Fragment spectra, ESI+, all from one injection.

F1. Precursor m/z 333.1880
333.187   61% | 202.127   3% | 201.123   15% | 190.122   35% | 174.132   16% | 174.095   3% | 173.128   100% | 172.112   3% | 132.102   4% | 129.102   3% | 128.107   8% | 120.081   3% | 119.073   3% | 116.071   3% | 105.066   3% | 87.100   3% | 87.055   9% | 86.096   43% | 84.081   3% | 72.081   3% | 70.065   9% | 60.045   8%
Small ions: 173.128 C8H17N2O2+, 128.107 C7H14NO+, 87.055 C3H7N2O+, 86.096 C5H12N+, 70.065 C4H8N+, 60.045 C2H6NO+. Possible markers: 86.096 (leucine or isoleucine immonium). RT 159 s.

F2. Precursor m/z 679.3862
459.280   9% = C20H43O11+ | 316.149   4% | 298.139   9% | 274.139   12% | 217.118   43% = C9H17N2O4+ | 204.087   87% = C8H14NO5+ | 186.076   29% = C8H12NO4+ | 183.112   7% = C9H15N2O2+ | 177.112   15% = C8H17O4+ | 168.066   24% = C8H10NO3+ | 144.066   22% = C6H10NO3+ | 138.055   75% = C7H8NO2+ | 133.086   63% | 131.085   7% = C10H11+ | 126.055   69% = C6H8NO2+ | 120.081   13% = C8H10N+ | 116.070   10% = C5H10NO2+ | 103.039   32% = C4H7O3+ | 89.060   100% = C4H9O2+ | 87.044   21% = C4H7O2+ | 86.096   17% = C5H12N+ | 84.045   19% = C4H6NO+ | 83.049   13% = C5H7O+ | 81.034   14% = C5H5O+ | 79.054   8% = C6H7+ | 75.044   10% = C3H7O2+ | 72.081   30% = C4H10N+ | 70.065   84% = C4H8N+
Likely formula C28H55NO16 ([M+NH4]+, ion C28H59N2O16+). RT 158 s.
Ranked candidates for C28H55NO16 [M+NH4]+: CC(=O)NC1C(OCCOCCOCCOCCOCCOCCOCCOCCOCCOCCO)OC(CO)C(O)C1O (in silico), p=0.15; CC(=O)NCC1OC(OCCOCCOCCOCCOCCOCCOCCOCCOCCOCCO)C(O)C(O)C1O (in silico), p=0.03; none of these, p=0.82

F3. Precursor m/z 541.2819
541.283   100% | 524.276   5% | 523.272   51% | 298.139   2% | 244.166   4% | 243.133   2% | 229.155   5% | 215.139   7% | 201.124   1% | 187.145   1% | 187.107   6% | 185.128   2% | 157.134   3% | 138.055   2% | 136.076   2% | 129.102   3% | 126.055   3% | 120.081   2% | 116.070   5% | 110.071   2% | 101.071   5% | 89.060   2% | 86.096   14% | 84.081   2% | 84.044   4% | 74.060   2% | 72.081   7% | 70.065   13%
Neutral losses: H2O to 523.272. Small ions: 157.134 C8H17N2O+, 116.070 C5H10NO2+, 101.071 C4H9N2O+, 86.096 C5H12N+, 84.044 C4H6NO+, 72.081 C4H10N+, 70.065 C4H8N+. Possible markers: 86.096 (leucine or isoleucine immonium), 70.065 (proline immonium). Formula candidates: C30H42N2O5P+ 0.35. RT 165 s.

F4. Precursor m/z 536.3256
447.348   2% | 307.122   12% | 249.117   15% | 227.104   2% | 226.096   7% | 177.112   4% = C8H17O4+ | 175.096   3% | 157.086   4% = C8H13O3+ | 133.086   25% | 131.070   11% = C6H11O3+ | 120.081   3% | 117.091   5% = C6H13O2+ | 113.060   19% = C6H9O2+ | 95.049   5% = C6H7O+ | 90.063   2% | 89.060   43% = C4H9O2+ | 88.047   2% | 87.044   100% = C4H7O2+ | 86.096   3% | 73.065   4% = C4H9O+ | 73.029   5% = C3H5O2+ | 70.065   3% | 69.034   3% | 59.050   2%
Likely formula C22H46O13 ([M+NH4]+, ion C22H50NO13+). RT 162 s.

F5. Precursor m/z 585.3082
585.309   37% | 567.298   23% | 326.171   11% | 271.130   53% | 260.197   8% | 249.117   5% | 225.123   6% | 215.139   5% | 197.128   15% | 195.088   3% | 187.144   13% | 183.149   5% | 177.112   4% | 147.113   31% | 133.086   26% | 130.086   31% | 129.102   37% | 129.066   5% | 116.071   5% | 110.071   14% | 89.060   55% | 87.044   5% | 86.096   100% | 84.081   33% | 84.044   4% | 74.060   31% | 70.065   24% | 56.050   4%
Neutral losses: H2O to 567.298. Small ions: 147.113 C6H15N2O2+, 130.086 C6H12NO2+, 129.102 C6H13N2O+, 116.071 C5H10NO2+, 89.060 C4H9O2+, 87.044 C4H7O2+, 86.096 C5H12N+, 84.081 C5H10N+, 74.060 C3H8NO+, 70.065 C4H8N+. Possible markers: 89.060 (polyethylene glycol unit), 86.096 (leucine or isoleucine immonium), 84.081 (lysine or pipecolate immonium). Formula candidates: C22H45N6O12+ 0.08. RT 169 s.

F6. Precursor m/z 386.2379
364.151   6% | 363.148   100% | 282.121   45% | 277.095   7% | 275.111   5% | 233.069   7% | 231.170   8% | 229.155   13% | 219.123   7% | 215.139   17% | 185.042   6% | 177.113   4% = C8H17O4+ | 157.097   5% | 156.138   11% = C9H18NO+ | 133.086   19% | 131.070   15% = C6H11O3+ | 129.102   15% | 117.055   9% = C5H9O3+ | 116.070   8% | 110.071   5% | 103.039   10% = C4H7O3+ | 89.060   42% = C4H9O2+ | 87.044   55% = C4H7O2+ | 86.096   65% | 84.081   7% | 72.081   29% | 70.065   53% | 59.050   5% = C3H7O+
The ion is C16H36NO9+. Likely class: Carboxylic acids and derivatives. A better scan would help confirm this. RT 159 s.

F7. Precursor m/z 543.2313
498.230   8% | 497.227   100% = C25H34N2NaO7+ (CH2O2 lost) | 453.201   9% | 409.175   4% | 365.148   4% = C19H22N2NaO4+ (C7H14O5 lost) | 347.137   3% | 321.122   9% = C17H18N2NaO3+ | 303.111   10% = C17H16N2NaO2+ | 277.095   33% = C15H14N2NaO2+ | 259.085   5% = C15H12N2NaO+ | 251.080   20% = C13H12N2NaO2+ | 233.070   43% = C13H10N2NaO+ | 207.054   23% | 189.043   11% | 181.038   2% | 163.028   13% | 145.017   4% | 133.086   3% | 119.002   2% | 89.060   5% = C4H9O2+ | 86.096   2% | 70.065   3%
Ion formula probably C26H36N2NaO9+. Another ion of the same compound would help confirm this. RT 163 s.

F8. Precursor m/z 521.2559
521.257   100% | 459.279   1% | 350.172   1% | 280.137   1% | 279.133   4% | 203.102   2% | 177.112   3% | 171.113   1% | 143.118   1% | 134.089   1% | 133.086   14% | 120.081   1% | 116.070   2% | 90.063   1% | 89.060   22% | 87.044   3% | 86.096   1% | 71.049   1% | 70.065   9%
Small ions: 143.118 C7H15N2O+, 116.070 C5H10NO2+, 89.060 C4H9O2+, 87.044 C4H7O2+, 70.065 C4H8N+. Possible markers: 89.060 (polyethylene glycol unit), 70.065 (proline immonium). RT 161 s.

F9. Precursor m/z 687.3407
687.341   100% = C28H56NaO17+ (precursor) | 642.068   1% | 526.290   3% | 525.289   24% = C22H46NaO12+ (C6H10O5 lost) | 388.058   1% | 271.697   1% | 267.211   1% | 89.060   1%
Likely formula C28H56O17 ([M+Na]+, ion C28H56NaO17+). RT 160 s.
Ranked candidates for C28H56O17 [M+Na]+: OCCOCCOCCOCCOCCOCCOCCOCCOCCOCCOCCOC1OC(CO)C(O)C(O)C1O (in silico), p=0.18; none of these, p=0.82

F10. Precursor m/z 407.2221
407.222   92% = C18H35N2O6S+ (precursor) | 249.117   6% | 233.164   6% | 228.131   3% | 227.128   38% = C12H19O4+ (C6H16N2O2S lost) | 199.180   4% = C11H23N2O+ | 190.123   3% | 156.138   5% = C9H18NO+ | 147.077   3% | 144.102   13% = C7H14NO2+ | 143.107   6% = C8H15O2+ | 136.075   5% = C8H10NO+ | 130.086   12% = C6H12NO2+ | 129.102   8% = C6H13N2O+ | 125.096   20% = C8H13O+ | 120.081   15% = C8H10N+ | 116.071   10% = C5H10NO2+ | 110.071   5% | 104.053   3% | 89.060   4% | 86.096   39% = C5H12N+ | 85.028   100% = C4H5O2+ | 84.081   7% = C5H10N+ | 84.044   6% = C4H6NO+ | 72.081   15% = C4H10N+ | 70.065   20% = C4H8N+ | 60.081   11% = C3H10N+ | 60.045   3%
Likely formula C18H34N2O6S ([M+H]+, ion C18H35N2O6S+). A better scan would help confirm this. RT 161 s.
Ranked candidates for C18H34N2O6S [M+H]+: CCCCCC(CC(=O)OC(CC(=O)[O-])C[N+](C)(C)C)SCC(N)C(=O)O (in silico), p=0.15; none of these, p=0.85

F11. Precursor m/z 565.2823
565.283   100% = C24H46NaO13+ (precursor) | 177.112   1% = C8H17O4+ | 168.835   1% | 133.086   8% | 90.063   1% | 89.060   11% = C4H9O2+ | 87.044   1% = C4H7O2+
Likely formula C24H46O13 ([M+Na]+, ion C24H46NaO13+). Another ion of the same compound would help confirm this. RT 168 s.

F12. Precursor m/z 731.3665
731.367   100% = C30H60NaO18+ (precursor) | 570.317   2% | 569.314   26% = C24H50NaO13+ (C6H10O5 lost) | 138.054   1% | 89.059   2% = C4H9O2+ | 81.034   1% = C5H5O+ | 70.065   1% | 66.068   1% | 62.030   1% | 58.907   1%
Likely formula C30H60O18 ([M+Na]+, ion C30H60NaO18+). RT 166 s.
Ranked candidates for C30H60O18 [M+Na]+: OCCOCCOCCOCCOCCOCCOCCOCCOCCOCCOCCOCCOC1OC(CO)C(O)C(O)C1O (in silico), p=0.16; none of these, p=0.84

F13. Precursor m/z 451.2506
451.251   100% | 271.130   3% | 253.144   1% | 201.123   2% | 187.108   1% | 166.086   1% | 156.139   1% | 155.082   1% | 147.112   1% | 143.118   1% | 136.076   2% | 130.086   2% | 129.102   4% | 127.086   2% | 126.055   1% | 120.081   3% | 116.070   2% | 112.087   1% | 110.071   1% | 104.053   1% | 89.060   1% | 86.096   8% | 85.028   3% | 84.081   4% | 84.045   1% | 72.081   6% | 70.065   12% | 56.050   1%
Small ions: 156.139 C9H18NO+, 155.082 C7H11N2O2+, 147.112 C6H15N2O2+, 136.076 C8H10NO+, 130.086 C6H12NO2+, 129.102 C6H13N2O+, 127.086 C6H11N2O+, 120.081 C8H10N+, 116.070 C5H10NO2+, 112.087 C5H10N3+, 110.071 C5H8N3+, 89.060 C4H9O2+, 86.096 C5H12N+, 85.028 C4H5O2+, 84.081 C5H10N+, 84.045 C4H6NO+, 72.081 C4H10N+, 70.065 C4H8N+, 56.050 C3H6N+. Possible markers: 136.076 (tyrosine immonium), 120.081 (phenylalanine immonium), 86.096 (leucine or isoleucine immonium). Formula candidates: C17H35N6O8+ 0.15. RT 168 s.

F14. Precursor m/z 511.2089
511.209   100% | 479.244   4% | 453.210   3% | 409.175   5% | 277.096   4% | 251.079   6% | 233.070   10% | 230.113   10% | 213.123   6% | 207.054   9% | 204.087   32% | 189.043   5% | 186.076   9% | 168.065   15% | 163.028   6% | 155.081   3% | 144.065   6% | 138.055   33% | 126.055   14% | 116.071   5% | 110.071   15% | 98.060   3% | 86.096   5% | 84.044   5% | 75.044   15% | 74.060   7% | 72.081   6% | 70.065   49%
Small ions: 168.065 C8H10NO3+, 144.065 C6H10NO3+, 138.055 C7H8NO2+, 126.055 C6H8NO2+, 116.071 C5H10NO2+, 110.071 C5H8N3+, 98.060 C5H8NO+, 86.096 C5H12N+, 84.044 C4H6NO+, 75.044 C3H7O2+, 74.060 C3H8NO+, 72.081 C4H10N+, 70.065 C4H8N+. Possible markers: 110.071 (histidine immonium), 70.065 (proline immonium). RT 165 s.

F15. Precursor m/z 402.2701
385.244   15% = C17H37O9+ (NH3 lost) | 260.139   15% | 243.170   15% | 231.171   10% | 225.160   35% | 217.118   42% | 187.087   9% | 177.112   14% = C8H17O4+ | 171.113   14% | 158.118   12% = C8H16NO2+ | 147.101   30% = C7H15O3+ | 143.118   14% | 136.076   9% | 133.086   55% | 130.086   32% | 129.066   12% | 116.070   11% | 112.076   9% | 110.071   23% | 103.075   100% = C5H11O2+ | 89.060   85% = C4H9O2+ | 88.047   11% | 87.044   48% = C4H7O2+ | 86.096   47% | 84.081   9% | 72.081   64% | 70.065   64% | 59.050   78% = C3H7O+
Ion formula probably C17H40NO9+. A better scan would help confirm this. RT 167 s.

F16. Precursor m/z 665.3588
447.348   3% | 177.112   14% = C8H17O4+ | 133.086   58% | 131.070   3% | 89.060   100% = C4H9O2+ | 87.044   9% = C4H7O2+
Ion formula probably C28H57O17+. RT 160 s.

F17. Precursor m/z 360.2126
229.118   14% = C10H17N2O4+ (C6H13NO2 lost) | 202.127   4% | 201.123   100% = C9H17N2O3+ (C7H13NO3 lost) | 200.139   6% = C9H18N3O2+ (C7H12O4 lost) | 184.097   3% | 183.113   10% = C9H15N2O2+ (C7H15NO4 lost) | 156.102   7% = C8H14NO2+ | 155.118   3% | 141.102   9% = C7H13N2O+ | 138.091   3% | 132.102   10% = C6H14NO2+ | 129.102   3% | 88.039   4% | 87.100   3% | 86.096   64% = C5H12N+ | 72.081   2% | 70.065   4% = C4H8N+
Tentatively Asp-Leu-Ile, CCC(C)C(NC(=O)C(CC(C)C)NC(=O)C(N)CC(=O)O)C(=O)O or a related isomer (C16H29N3O6, [M+H]+). Likely class: Polypeptides. RT 164 s.
Ranked candidates for C16H29N3O6 [M+H]+: Asp-Ile-Ile, CCC(C)C(NC(=O)C(NC(=O)C(N)CC(=O)O)C(C)CC)C(=O)O, p=0.11; Asp-Leu-Ile, CCC(C)C(NC(=O)C(CC(C)C)NC(=O)C(N)CC(=O)O)C(=O)O, p=0.08; Asp-Leu-Leu, CC(C)CC(NC(=O)C(CC(C)C)NC(=O)C(N)CC(=O)O)C(=O)O, p=0.07; Asp-Ile-Leu, CCC(C)C(NC(=O)C(N)CC(=O)O)C(=O)NC(CC(C)C)C(=O)O, p=0.07; none of these, p=0.67

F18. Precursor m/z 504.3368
504.338   3% = C22H50NO11+ (precursor) | 459.280   9% = C20H43O11+ (C2H7N lost) | 221.138   4% | 177.112   21% = C8H17O4+ | 134.089   2% | 133.086   73% | 131.070   4% | 103.039   7% = C4H7O3+ | 90.063   2% | 89.060   100% = C4H9O2+ | 87.044   8% = C4H7O2+
[M+NH4]+ of C22H46O11; best candidate, uncertain: CCOCCOCCOCCOCCOCCOCCOCCOCCOCCOCCO. Likely class: Organooxygen compounds. RT 163 s.
Ranked candidates for C22H46O11 [M+NH4]+: CCOCCOCCOCCOCCOCCOCCOCCOCCOCCOCCO, p=0.64; OCCOCCOCCOCCOCCCCOCCOCCOCCOCCOCCO, p=0.03; none of these, p=0.33

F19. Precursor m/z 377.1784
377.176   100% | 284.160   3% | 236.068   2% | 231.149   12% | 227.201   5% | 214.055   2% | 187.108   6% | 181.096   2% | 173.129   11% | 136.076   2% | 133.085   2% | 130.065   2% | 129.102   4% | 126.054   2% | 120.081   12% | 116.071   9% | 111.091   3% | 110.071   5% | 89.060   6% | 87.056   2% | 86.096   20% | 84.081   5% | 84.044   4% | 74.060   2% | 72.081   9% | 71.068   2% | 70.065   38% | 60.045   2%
Small ions: 173.129 C8H17N2O2+, 136.076 C8H10NO+, 130.065 C9H8N+, 129.102 C6H13N2O+, 120.081 C8H10N+, 116.071 C5H10NO2+, 111.091 C6H11N2+, 110.071 C5H8N3+, 89.060 C4H9O2+, 87.056 C3H7N2O+, 86.096 C5H12N+, 84.081 C5H10N+, 84.044 C4H6NO+, 74.060 C3H8NO+, 72.081 C4H10N+, 70.065 C4H8N+, 60.045 C2H6NO+. Possible markers: 120.081 (phenylalanine immonium), 89.060 (polyethylene glycol unit), 86.096 (leucine or isoleucine immonium). RT 158 s.

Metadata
Sample origin: Homo sapiens
MS platform: Q Exactive
Study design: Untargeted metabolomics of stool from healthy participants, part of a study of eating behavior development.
Material: stool
Clinical group: healthy
Method: C18 RP-UHPLC, Q Exactive, positive mode
Extract: ethanol-water (9:1)
Title: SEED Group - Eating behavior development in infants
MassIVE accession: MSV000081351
